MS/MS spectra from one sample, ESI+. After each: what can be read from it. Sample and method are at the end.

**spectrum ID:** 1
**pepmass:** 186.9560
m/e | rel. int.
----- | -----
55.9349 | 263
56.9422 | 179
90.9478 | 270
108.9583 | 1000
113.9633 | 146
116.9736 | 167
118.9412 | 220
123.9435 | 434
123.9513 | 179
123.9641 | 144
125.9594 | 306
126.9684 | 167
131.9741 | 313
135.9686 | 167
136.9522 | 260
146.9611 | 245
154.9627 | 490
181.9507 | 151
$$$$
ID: Likely inorganic or metal-containing ion. Estimated probability 0.80. Observed at 1.9 min.

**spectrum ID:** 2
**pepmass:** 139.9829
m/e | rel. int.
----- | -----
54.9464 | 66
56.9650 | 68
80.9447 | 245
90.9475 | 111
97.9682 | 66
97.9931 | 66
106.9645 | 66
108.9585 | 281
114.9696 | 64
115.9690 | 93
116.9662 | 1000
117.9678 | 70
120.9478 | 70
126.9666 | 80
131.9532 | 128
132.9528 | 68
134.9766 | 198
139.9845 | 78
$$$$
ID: Likely inorganic or metal-containing ion. Estimated probability 0.65. Observed at 1.9 min.

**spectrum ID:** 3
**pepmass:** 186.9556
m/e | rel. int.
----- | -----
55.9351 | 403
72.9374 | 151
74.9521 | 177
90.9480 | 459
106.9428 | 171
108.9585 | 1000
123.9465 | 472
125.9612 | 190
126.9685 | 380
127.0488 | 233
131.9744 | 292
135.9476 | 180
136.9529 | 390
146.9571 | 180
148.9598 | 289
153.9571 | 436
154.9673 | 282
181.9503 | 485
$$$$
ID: Likely inorganic or metal-containing ion. Estimated probability 0.65. Observed at 1.9 min.

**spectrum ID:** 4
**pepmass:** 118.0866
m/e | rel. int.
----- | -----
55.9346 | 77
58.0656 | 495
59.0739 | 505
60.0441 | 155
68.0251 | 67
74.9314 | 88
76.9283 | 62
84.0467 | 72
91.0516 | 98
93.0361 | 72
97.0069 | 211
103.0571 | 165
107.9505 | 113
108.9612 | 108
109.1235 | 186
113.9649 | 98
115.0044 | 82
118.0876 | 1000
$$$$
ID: Ion formula C5H12NO2+; adduct and structure open. A better scan would help confirm this. Observed at 1.9 min.

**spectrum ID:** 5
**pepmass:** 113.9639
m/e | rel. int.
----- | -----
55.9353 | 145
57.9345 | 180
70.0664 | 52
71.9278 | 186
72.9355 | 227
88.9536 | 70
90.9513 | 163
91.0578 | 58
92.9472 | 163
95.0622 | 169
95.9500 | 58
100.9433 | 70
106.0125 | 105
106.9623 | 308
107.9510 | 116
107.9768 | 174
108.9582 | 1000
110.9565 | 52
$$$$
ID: Likely inorganic or metal-containing ion. Estimated probability 0.65. Observed at 1.9 min.

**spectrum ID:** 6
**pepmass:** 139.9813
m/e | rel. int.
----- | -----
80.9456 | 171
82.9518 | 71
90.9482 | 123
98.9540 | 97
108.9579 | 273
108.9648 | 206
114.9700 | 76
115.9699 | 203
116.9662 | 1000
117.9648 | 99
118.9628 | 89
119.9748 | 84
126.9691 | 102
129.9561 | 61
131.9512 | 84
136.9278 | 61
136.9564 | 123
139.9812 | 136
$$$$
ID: Likely inorganic or metal-containing ion. Estimated probability 0.65. Observed at 1.9 min.

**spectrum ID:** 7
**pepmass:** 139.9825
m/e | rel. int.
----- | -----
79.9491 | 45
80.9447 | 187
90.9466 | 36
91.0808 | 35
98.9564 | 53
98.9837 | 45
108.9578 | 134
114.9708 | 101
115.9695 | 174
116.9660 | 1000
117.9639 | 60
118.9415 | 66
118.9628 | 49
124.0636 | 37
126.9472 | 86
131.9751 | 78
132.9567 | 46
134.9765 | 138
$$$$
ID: Likely inorganic or metal-containing ion. Estimated probability 0.65. Observed at 1.9 min.

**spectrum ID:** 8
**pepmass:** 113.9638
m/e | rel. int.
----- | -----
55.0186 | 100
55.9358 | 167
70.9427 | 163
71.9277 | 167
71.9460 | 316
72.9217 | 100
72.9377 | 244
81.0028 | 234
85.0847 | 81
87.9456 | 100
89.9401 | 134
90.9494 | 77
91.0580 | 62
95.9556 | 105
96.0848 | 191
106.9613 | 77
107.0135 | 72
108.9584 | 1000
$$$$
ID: Likely inorganic or metal-containing ion. Estimated probability 0.65. Observed at 2.0 min.

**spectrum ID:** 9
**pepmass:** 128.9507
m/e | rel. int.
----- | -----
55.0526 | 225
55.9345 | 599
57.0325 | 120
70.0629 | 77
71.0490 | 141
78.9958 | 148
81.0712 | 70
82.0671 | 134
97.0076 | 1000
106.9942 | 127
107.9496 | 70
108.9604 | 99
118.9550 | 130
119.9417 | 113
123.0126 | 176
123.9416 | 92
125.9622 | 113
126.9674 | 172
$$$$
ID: Ion formula probably C2H3Cl2O2+. A better scan would help confirm this. Much of the strong signal is not assigned to this ion. Observed at 2.0 min.

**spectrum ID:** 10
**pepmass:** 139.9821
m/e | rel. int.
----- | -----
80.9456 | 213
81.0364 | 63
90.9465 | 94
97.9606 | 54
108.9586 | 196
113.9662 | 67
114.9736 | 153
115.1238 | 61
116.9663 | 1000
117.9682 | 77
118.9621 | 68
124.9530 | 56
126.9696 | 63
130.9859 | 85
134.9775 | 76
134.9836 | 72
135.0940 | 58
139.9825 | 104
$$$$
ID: Likely inorganic or metal-containing ion. Estimated probability 0.65. Observed at 2.0 min.

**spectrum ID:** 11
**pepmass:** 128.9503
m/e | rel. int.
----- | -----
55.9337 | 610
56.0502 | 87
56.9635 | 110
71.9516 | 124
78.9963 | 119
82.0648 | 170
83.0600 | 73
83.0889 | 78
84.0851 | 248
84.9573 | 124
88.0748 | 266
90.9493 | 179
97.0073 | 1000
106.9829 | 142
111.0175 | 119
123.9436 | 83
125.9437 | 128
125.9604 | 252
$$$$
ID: Ion formula probably C2H3Cl2O2+. Much of the strong signal is not assigned to this ion. Observed at 2.0 min.

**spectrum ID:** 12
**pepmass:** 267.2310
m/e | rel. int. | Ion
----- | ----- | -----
81.0704 | 133 | C6H9+
85.0281 | 1000 | C4H5O2+
86.0319 | 86 | 
108.0470 | 118 | 
113.0579 | 106 | 
135.1173 | 89 | C10H15+
144.9885 | 142 | 
164.1654 | 83 | 
180.9802 | 91 | 
204.9746 | 192 | 
221.8992 | 83 | 
221.9081 | 139 | 
222.0257 | 97 | 
222.8333 | 83 | 
225.2275 | 186 | 
226.9823 | 153 | 
244.9180 | 83 | 
260.1125 | 89 | 
$$$$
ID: Ion formula probably C17H31O2+. Estimated probability 0.87. Observed at 2.0 min.
Chance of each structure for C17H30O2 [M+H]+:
- Hydroprene, CCOC(=O)C=C(C)C=CCC(C)CCCC(C)C 46%
- ethyl 3,4,7,10-tetramethylundeca-2,4-dienoate, CCOC(=O)C=C(C)C(C)=CCC(C)CCC(C)C 5%
- something else 49%

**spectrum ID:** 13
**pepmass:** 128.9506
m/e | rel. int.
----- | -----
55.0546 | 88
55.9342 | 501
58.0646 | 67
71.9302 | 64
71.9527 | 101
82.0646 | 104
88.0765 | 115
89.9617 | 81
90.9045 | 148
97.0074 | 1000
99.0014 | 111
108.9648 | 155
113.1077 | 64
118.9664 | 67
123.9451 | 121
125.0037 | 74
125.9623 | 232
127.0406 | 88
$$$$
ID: Ion formula probably C2H3Cl2O2+. A better scan would help confirm this. Much of the strong signal is not assigned to this ion. Observed at 2.0 min.

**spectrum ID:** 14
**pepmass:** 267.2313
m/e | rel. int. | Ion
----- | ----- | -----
57.0226 | 81 | 
81.0466 | 71 | 
81.0708 | 107 | C6H9+
85.0287 | 1000 | C4H5O2+
89.9400 | 102 | 
97.1000 | 114 | 
113.0582 | 178 | 
126.1036 | 152 | 
135.1161 | 69 | C10H15+
161.0271 | 69 | 
191.1812 | 89 | 
221.9123 | 104 | 
226.9535 | 69 | 
243.0164 | 170 | 
247.8698 | 86 | 
257.8725 | 69 | 
265.2109 | 69 | 
267.2307 | 294 | precursor
$$$$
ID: Ion C17H31O2+, likely [M+H]+ of C17H30O2; structure open. Estimated probability 0.79. Observed at 2.0 min.
Chance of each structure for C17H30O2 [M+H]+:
- Hydroprene, CCOC(=O)C=C(C)C=CCC(C)CCCC(C)C 49%
- something else 51%

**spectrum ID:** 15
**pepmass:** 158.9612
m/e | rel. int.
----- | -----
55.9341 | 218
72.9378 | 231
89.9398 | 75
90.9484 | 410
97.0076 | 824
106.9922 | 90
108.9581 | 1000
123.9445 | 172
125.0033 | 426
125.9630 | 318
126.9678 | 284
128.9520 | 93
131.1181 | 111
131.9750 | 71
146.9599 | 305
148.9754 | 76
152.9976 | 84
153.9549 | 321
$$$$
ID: Likely inorganic or metal-containing ion. Estimated probability 0.80. Observed at 2.0 min.

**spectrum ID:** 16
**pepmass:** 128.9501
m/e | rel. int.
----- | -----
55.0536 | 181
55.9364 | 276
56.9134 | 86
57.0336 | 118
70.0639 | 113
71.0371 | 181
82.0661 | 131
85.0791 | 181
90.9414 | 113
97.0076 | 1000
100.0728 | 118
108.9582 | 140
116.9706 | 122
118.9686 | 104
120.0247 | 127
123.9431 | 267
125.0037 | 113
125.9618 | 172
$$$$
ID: Not annotated. Observed at 2.1 min.

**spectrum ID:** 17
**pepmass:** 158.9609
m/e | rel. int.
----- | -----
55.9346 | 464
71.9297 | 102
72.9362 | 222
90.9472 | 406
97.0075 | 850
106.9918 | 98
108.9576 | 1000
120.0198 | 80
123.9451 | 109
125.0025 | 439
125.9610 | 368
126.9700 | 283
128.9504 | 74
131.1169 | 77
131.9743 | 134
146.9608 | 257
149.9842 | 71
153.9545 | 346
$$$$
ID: Likely inorganic or metal-containing ion. Estimated probability 0.80. Observed at 2.1 min.

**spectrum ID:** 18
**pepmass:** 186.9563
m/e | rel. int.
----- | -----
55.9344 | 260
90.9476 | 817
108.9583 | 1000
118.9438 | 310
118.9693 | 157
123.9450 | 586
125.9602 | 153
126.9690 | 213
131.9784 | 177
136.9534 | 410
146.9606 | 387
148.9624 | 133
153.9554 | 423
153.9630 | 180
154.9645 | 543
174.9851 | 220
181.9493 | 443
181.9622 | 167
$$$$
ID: Likely inorganic or metal-containing ion. Estimated probability 0.80. Observed at 2.1 min.

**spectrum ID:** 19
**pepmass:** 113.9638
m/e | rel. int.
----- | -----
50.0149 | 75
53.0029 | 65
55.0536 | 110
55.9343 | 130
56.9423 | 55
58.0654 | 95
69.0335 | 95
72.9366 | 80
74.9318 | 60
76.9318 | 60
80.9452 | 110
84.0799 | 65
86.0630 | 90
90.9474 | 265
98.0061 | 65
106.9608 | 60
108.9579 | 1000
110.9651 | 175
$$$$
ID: Likely inorganic or metal-containing ion. Estimated probability 0.80. Observed at 2.1 min.

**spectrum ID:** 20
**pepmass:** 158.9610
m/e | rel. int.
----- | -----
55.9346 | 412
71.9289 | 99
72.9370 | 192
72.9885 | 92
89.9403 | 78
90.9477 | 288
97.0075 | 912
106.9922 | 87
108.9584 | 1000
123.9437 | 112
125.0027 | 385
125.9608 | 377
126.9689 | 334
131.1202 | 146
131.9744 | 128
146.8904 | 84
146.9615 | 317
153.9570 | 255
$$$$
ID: Likely inorganic or metal-containing ion. Estimated probability 0.80. Observed at 2.1 min.

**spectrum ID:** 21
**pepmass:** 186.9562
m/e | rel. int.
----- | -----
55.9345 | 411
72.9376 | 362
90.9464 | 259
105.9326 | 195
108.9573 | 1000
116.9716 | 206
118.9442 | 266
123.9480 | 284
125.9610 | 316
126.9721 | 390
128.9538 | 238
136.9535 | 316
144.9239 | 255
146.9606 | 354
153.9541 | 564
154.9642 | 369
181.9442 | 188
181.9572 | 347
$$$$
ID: Likely inorganic or metal-containing ion. Estimated probability 0.65. Observed at 2.1 min.

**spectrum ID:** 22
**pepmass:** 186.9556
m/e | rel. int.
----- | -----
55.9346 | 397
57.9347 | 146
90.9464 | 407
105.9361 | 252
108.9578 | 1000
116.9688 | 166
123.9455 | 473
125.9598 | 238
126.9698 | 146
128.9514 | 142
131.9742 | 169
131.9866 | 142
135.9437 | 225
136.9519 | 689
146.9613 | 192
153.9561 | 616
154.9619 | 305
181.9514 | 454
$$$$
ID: Likely inorganic or metal-containing ion. Estimated probability 0.65. Observed at 2.1 min.

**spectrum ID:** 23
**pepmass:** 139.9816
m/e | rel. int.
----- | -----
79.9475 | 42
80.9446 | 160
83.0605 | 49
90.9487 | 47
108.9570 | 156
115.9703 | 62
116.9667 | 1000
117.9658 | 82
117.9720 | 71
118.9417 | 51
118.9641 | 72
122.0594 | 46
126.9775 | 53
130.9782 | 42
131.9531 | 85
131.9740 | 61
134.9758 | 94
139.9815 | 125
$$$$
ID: Likely inorganic or metal-containing ion. Estimated probability 0.65. Observed at 2.1 min.

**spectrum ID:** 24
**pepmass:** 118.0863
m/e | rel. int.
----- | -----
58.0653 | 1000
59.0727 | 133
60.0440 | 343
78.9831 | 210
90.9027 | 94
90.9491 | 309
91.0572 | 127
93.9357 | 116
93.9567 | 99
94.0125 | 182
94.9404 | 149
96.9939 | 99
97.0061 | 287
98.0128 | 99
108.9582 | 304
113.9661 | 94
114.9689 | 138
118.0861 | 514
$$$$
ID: Ion formula C5H12NO2+; adduct and structure open. Observed at 2.1 min.

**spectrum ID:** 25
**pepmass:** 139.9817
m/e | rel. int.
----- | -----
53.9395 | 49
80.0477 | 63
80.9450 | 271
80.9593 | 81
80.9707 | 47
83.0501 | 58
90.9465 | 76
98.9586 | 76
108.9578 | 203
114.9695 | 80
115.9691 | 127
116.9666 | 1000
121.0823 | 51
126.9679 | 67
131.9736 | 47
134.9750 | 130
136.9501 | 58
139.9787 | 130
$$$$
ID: Likely inorganic or metal-containing ion. Estimated probability 0.65. Observed at 2.1 min.

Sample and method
Sample origin: Dictyotales
MS platform: UHPLC-ESI-MS qTof
Preparation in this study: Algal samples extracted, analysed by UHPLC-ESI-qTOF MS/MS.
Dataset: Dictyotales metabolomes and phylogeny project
Tags: Dictyotales, Biogeography, Chemotaxonomy, Phylogeny
MassIVE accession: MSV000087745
